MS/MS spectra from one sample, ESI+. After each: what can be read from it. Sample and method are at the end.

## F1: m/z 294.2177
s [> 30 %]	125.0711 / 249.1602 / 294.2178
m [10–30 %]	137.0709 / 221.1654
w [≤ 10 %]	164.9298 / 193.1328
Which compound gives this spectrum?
Losses from the precursor: C2H7N to 249.1602. Tentative formulas, best first: C16H28N3O2+ (93% of fragment height). If right, neutral C16H27N3O2, [M+H]+. Assuming C16H28N3O2+: peaks explained: 249.1602 C14H21N2O2+, 221.1654 C13H21N2O+, 193.1328 C11H17N2O+, 137.0709 C7H9N2O+, 125.0711 C6H9N2O+. Elutes at 861 s.

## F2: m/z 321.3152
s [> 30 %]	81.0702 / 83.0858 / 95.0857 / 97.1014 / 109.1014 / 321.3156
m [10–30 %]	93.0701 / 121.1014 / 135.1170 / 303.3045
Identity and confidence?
Likely formula C22H42O2 ([M+H-H2O]+, ion C22H41O+). Estimated probability 0.87. Elutes at 859 s.
Peak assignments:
- 81.0702 C6H9+
- 83.0858 C6H11+
- 93.0701 C7H9+
- 95.0857 C7H11+
- 97.1014 C7H13+
- 109.1014 C8H13+
- 121.1014 C9H13+
- 135.1170 C10H15+
- 303.3045 C22H39+
- 321.3156 C22H41O+ precursor

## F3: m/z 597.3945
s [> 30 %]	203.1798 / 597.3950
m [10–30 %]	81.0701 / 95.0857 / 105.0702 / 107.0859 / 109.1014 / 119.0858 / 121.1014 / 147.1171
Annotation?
Ion formula probably C40H53O4+. Estimated probability 0.78. Elutes at 860 s.
Peak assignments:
- 81.0701 C6H9+
- 95.0857 C7H11+
- 105.0702 C8H9+
- 107.0859 C8H11+
- 109.1014 C8H13+
- 119.0858 C9H11+
- 121.1014 C9H13+
- 147.1171 C11H15+
- 203.1798 C15H23+
- 597.3950 C40H53O4+ precursor

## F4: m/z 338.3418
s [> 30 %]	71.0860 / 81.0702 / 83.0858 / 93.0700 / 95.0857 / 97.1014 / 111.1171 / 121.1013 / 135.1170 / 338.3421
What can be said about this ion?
Likely formula C22H43NO ([M+H]+, ion C22H44NO+). Estimated probability 0.97. Elutes at 863 s.
Peak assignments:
- 71.0860 C5H11+
- 81.0702 C6H9+
- 83.0858 C6H11+
- 93.0700 C7H9+
- 95.0857 C7H11+
- 97.1014 C7H13+
- 111.1171 C8H15+
- 121.1013 C9H13+
- 135.1170 C10H15+
- 338.3421 C22H44NO+ precursor

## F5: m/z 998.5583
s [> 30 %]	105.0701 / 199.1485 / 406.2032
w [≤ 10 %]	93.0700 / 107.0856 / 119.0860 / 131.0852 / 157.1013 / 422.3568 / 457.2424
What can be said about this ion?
Small ions: 157.1013 C12H13+, 131.0852 C10H11+, 119.0860 C9H11+, 107.0856 C8H11+, 105.0701 C8H9+, 93.0700 C7H9+. Elutes at 867 s.

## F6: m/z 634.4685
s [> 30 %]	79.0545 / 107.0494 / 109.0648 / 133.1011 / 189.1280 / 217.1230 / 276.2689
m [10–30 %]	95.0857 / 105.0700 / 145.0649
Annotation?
Ion formula probably C37H64NO7+. Estimated probability 0.53. Elutes at 857 s.
Peak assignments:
- 79.0545 C6H7+
- 95.0857 C7H11+
- 105.0700 C8H9+
- 107.0494 C7H7O+
- 109.0648 C7H9O+
- 133.1011 C10H13+
- 145.0649 C10H9O+
- 189.1280 C13H17O+
- 217.1230 C14H17O2+
- 276.2689 C19H34N+

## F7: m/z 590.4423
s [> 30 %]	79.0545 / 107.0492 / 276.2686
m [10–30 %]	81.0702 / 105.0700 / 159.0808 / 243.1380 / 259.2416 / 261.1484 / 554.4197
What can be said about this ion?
A weak lead: Cer 35:6;O5, C35H59NO6, [M+H]+. Estimated probability 0.51. Elutes at 852 s.
Peak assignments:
- 79.0545 C6H7+
- 81.0702 C6H9+
- 105.0700 C8H9+
- 107.0492 C7H7O+
- 159.0808 C11H11O+
- 243.1380 C16H19O2+
- 259.2416 C19H31+
- 261.1484 C16H21O3+
- 276.2686 C19H34N+
- 554.4197 C35H56NO4+

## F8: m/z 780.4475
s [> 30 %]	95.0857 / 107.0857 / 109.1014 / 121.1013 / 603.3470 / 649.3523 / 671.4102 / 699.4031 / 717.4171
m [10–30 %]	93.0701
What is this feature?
Ion formula probably C48H62NO8+. Estimated probability 0.55. Elutes at 853 s.
Peak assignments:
- 93.0701 C7H9+
- 95.0857 C7H11+
- 107.0857 C8H11+
- 109.1014 C8H13+
- 121.1013 C9H13+
- 603.3470 C41H47O4+
- 649.3523 C42H49O6+
- 671.4102 C46H55O4+
- 699.4031 C47H55O5+
- 717.4171 C47H57O6+

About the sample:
Species named by the depositors: Solanum lycopersicum
Instrument: Q Exactive
Sample: method: Scherzo column, positive ESI, Q Exactive; extract: methanol-water (1:1); material: soil
Project: Tomato Endophyte Positive Mode
Keywords: Tomato, Endophyte
Repository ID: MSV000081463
